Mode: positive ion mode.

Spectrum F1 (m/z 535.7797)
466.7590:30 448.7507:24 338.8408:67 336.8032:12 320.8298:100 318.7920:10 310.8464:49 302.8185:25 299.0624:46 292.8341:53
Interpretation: Reads as inorganic or metal-containing ion. Eluted at 3.6 min.

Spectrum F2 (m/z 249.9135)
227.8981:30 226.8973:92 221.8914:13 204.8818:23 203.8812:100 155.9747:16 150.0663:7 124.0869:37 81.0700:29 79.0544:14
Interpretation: Reads as inorganic or metal-containing ion. Eluted at 3.0 min.

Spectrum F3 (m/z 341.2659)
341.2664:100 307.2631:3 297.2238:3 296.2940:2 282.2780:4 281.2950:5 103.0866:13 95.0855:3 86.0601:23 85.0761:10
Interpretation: The ion is C18H38NaO4+. Another ion of the same compound would help confirm this. Eluted at 2.5 min.

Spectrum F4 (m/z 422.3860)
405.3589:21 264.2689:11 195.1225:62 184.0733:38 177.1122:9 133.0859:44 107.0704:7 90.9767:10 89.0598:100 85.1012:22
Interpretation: Neutral losses: NH3 to 405.3589. Eluted at 2.8 min.

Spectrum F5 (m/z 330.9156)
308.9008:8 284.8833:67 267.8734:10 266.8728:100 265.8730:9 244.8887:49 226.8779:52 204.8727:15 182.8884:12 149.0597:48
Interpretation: Reads as inorganic or metal-containing ion. Eluted at 3.1 min.

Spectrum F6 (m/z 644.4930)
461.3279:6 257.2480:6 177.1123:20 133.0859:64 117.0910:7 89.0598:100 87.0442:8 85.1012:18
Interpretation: [M+NH4]+ of C32H66O11; a weak lead is CCCCCCCCCCCCOCCOCCOCCOCCOCCOCCOCCOCCOCCOCCO or something close to it. Likely class: Organooxygen compounds. Eluted at 2.5 min.
Chance of each structure for C32H66O11 [M+NH4]+: CCCCCCCCCCCCOCCOCCOCCOCCOCCOCCOCCOCCOCCOCCO, p=0.66; CC(C)CC(C)CC(CC(C)C)OCCOCCOCCOCCOCCOCCOCCOCCOCCOCCO, p=0.03; something else, p=0.31
Peak assignments: 85.1012 C6H13+; 87.0442 C4H7O2+; 89.0598 C4H9O2+; 117.0910 C6H13O2+; 133.0859 C6H13O3+; 177.1123 C8H17O4+; 257.2480 C16H33O2+

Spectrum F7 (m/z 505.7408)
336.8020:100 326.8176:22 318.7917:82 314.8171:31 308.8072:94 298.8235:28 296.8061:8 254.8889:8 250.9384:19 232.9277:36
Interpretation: Reads as inorganic or metal-containing ion. Eluted at 3.6 min.

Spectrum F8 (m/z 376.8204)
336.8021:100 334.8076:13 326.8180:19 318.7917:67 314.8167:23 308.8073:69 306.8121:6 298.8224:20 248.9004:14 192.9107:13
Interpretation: Reads as inorganic or metal-containing ion. Eluted at 3.6 min.

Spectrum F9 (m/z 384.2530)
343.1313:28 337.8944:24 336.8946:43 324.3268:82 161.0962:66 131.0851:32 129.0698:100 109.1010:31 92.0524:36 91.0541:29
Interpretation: Best ion formula, uncertain: C24H34NO3+. Eluted at 2.4 min.
Peak assignments: 91.0541 C7H7+; 109.1010 C8H13+; 129.0698 C10H9+; 131.0851 C10H11+; 161.0962 C11H13O+

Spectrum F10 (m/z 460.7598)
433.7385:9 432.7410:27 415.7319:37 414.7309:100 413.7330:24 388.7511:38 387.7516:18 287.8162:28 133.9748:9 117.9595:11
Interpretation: Unknown. Eluted at 2.9 min.

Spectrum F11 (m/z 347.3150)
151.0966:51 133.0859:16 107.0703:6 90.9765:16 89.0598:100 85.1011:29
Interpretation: Likely 2-[2-(2-tetradecoxyethoxy)ethoxy]ethanol, CCCCCCCCCCCCCCOCCOCCOCCO or a close isomer (C20H42O4, [M+H]+). Likely class: Organooxygen compounds. Eluted at 2.7 min.
Chance of each structure for C20H42O4 [M+H]+: 2-[2-(2-tetradecoxyethoxy)ethoxy]ethanol, CCCCCCCCCCCCCCOCCOCCOCCO, p=0.72; something else, p=0.28
Peak assignments: 85.1011 C6H13+; 107.0703 C4H11O3+; 151.0966 C6H15O4+

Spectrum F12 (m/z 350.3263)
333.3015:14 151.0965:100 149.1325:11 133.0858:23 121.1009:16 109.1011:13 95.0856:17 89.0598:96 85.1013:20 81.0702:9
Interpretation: Ion C19H44NO4+, likely [M+NH4]+ of C19H40O4; structure open. Likely class: Organooxygen compounds. Eluted at 2.7 min.
Chance of each structure for C19H40O4 [M+NH4]+: 2-[2-(2-tridecoxyethoxy)ethoxy]ethanol, CCCCCCCCCCCCCOCCOCCOCCO, p=0.50; 2-[2-(2-tridecan-2-yloxyethoxy)ethoxy]ethanol, CCCCCCCCCCCC(C)OCCOCCOCCO, p=0.09; something else, p=0.41
Peak assignments: 81.0702 C6H9+; 85.1013 C6H13+; 95.0856 C7H11+; 109.1011 C8H13+; 121.1009 C9H13+; 149.1325 C11H17+; 151.0965 C6H15O4+; 333.3015 C19H41O4+ loss of NH3

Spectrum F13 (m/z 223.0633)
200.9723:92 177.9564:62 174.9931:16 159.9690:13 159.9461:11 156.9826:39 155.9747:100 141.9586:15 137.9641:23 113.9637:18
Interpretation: Reads as inorganic or metal-containing ion. Eluted at 2.6 min.

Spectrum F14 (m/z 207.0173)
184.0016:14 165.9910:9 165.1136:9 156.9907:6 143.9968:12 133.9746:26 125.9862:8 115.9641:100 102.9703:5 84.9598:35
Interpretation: Reads as inorganic or metal-containing ion. Eluted at 3.0 min.

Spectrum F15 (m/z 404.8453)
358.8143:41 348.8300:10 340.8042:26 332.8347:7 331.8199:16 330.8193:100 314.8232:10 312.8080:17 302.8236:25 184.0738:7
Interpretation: Reads as inorganic or metal-containing ion. Eluted at 3.0 min.

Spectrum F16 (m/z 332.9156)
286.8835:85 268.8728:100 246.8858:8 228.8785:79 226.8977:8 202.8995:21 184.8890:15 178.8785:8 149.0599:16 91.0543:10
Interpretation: Reads as inorganic or metal-containing ion. Eluted at 3.0 min.

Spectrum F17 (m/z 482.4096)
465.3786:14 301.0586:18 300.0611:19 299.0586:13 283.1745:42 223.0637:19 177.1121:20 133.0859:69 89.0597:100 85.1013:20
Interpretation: No confident match or formula. Eluted at 2.5 min.

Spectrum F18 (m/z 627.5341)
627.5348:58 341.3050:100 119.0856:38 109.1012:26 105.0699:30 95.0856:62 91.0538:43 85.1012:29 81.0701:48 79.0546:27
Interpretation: Best ion formula, uncertain: C41H71O4+. Eluted at 2.8 min.
Peak assignments: 79.0546 C6H7+; 81.0701 C6H9+; 85.1012 C6H13+; 91.0538 C7H7+; 95.0856 C7H11+; 105.0699 C8H9+; 109.1012 C8H13+; 119.0856 C9H11+; 341.3050 C21H41O3+; 627.5348 C41H71O4+ precursor

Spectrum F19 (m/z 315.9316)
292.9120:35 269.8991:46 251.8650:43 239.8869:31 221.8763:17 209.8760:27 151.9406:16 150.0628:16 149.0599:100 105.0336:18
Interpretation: Reads as inorganic or metal-containing ion. Eluted at 3.0 min.

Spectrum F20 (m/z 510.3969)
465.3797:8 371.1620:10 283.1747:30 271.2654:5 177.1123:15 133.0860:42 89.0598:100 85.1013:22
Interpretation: Ion C26H56NO8+, likely [M+NH4]+ of C26H52O8; structure open. Eluted at 2.7 min.
Peak assignments: 85.1013 C6H13+; 89.0598 C4H9O2+; 133.0860 C6H13O3+; 177.1123 C8H17O4+; 283.1747 C12H27O7+; 465.3797 C25H53O7+ loss of CH3NO

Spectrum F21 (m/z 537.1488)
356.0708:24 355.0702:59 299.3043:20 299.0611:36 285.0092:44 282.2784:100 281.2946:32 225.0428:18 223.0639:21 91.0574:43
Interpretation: Reads as siloxane background ion. Eluted at 2.7 min.

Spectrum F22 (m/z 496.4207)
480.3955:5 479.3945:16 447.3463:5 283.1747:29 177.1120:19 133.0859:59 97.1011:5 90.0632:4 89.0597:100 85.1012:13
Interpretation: Ion C26H58NO7+, likely [M+NH4]+ of C26H54O7; structure open. Eluted at 2.7 min.
Chance of each structure for C26H54O7 [M+NH4]+: 3,6,9,12,15,18-Hexaoxadotriacontan-1-ol, CCCCCCCCCCCCCCOCCOCCOCCOCCOCCOCCO, p=0.30; CCCCCCCCCCCCC(C)OCCOCCOCCOCCOCCOCCO (in silico), p=0.07; something else, p=0.63
Peak assignments: 85.1012 C6H13+; 97.1011 C7H13+; 283.1747 C12H27O7+; 479.3945 C26H55O7+ loss of NH3

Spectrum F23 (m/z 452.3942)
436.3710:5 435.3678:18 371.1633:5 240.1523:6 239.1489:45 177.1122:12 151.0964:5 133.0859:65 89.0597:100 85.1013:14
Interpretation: [M+NH4]+ of C24H50O6; a weak lead is CCCCCCCCCCCCCCOCCOCCOCCOCCOCCO or something close to it. Likely class: Organooxygen compounds. Eluted at 2.7 min.
Chance of each structure for C24H50O6 [M+NH4]+: CCCCCCCCCCCCCCOCCOCCOCCOCCOCCO, p=0.62; something else, p=0.38
Peak assignments: 85.1013 C6H13+; 151.0964 C6H15O4+; 239.1489 C10H23O6+; 435.3678 C24H51O6+ loss of NH3

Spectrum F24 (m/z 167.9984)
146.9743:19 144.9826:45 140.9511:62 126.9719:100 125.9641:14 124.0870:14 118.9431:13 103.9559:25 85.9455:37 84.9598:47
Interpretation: Reads as inorganic or metal-containing ion. Eluted at 3.0 min.

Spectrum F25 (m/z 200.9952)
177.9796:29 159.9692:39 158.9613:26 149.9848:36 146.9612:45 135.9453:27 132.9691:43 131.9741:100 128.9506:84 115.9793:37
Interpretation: Reads as inorganic or metal-containing ion. Eluted at 3.3 min.

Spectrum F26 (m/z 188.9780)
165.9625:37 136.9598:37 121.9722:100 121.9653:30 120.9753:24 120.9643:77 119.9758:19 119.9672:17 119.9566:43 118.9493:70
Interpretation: Reads as inorganic or metal-containing ion. Eluted at 3.0 min.

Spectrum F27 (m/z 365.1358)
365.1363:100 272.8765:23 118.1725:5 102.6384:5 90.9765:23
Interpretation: Best ion formula, uncertain: C20H22NaO5+. Another ion of the same compound would help confirm this. Eluted at 3.5 min.

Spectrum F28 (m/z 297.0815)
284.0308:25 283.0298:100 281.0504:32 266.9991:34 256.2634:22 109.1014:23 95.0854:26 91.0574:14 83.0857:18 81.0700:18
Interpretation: No confident match or formula. Eluted at 2.6 min.

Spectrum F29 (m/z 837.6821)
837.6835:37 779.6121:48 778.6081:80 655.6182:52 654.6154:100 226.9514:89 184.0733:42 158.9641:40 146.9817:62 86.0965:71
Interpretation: Likely the lipid SM 42:1;O2 (C47H95N2O6P, [M+Na]+). This scan alone may not settle the call. Eluted at 2.8 min.
Peak assignments: 86.0965 C5H12N+; 146.9817 C2H5NaO4P+; 778.6081 C44H86NNaO6P+ loss of C3H9N; 837.6835 C47H95N2NaO6P+ precursor

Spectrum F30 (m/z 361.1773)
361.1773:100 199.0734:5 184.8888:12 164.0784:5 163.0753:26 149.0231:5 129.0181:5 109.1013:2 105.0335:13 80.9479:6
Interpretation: Unknown. Eluted at 2.5 min.

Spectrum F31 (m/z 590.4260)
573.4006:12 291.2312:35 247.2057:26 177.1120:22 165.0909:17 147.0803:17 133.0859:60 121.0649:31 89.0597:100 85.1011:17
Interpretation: [M+NH4]+ of C31H56O9; a weak lead is CCCCCCCCCc1ccc(OCCOCCOCCOCCOCCOCCOCCOCCO)cc1 or something close to it. Likely class: Phenol ethers. Eluted at 2.4 min.
Chance of each structure for C31H56O9 [M+NH4]+: CCCCCCCCCc1ccc(OCCOCCOCCOCCOCCOCCOCCOCCO)cc1, p=0.30; CCCCCCC(C)(C)c1ccc(OCCOCCOCCOCCOCCOCCOCCOCCO)cc1, p=0.20; something else, p=0.50
Peak assignments: 85.1011 C6H13+; 121.0649 C8H9O+; 147.0803 C10H11O+; 165.0909 C10H13O2+; 247.2057 C17H27O+; 291.2312 C19H31O2+; 573.4006 C31H57O9+ loss of NH3

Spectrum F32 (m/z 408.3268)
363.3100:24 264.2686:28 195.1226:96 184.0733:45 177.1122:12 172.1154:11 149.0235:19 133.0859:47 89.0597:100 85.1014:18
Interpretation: No confident match or formula. Eluted at 2.7 min.

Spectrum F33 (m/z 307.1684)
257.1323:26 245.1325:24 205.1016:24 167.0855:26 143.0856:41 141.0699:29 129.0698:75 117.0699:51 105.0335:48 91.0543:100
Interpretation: Ion C21H23O2+, likely [M+H]+ of C21H22O2; structure open. Eluted at 2.4 min.
Peak assignments: 91.0543 C7H7+; 105.0335 C7H5O+; 117.0699 C9H9+; 129.0698 C10H9+; 141.0699 C11H9+; 143.0856 C11H11+; 167.0855 C13H11+; 205.1016 C16H13+; 245.1325 C19H17+ loss of C2H6O2; 257.1323 C20H17+ loss of CH6O2

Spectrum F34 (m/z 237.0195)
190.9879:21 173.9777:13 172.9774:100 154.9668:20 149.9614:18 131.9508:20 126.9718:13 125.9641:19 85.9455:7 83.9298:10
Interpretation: Reads as inorganic or metal-containing ion. Eluted at 3.1 min.

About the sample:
Mass spectrometer: Q Exactive
Run type: blank
Method: C18 UHPLC, Q Exactive, positive mode
Title: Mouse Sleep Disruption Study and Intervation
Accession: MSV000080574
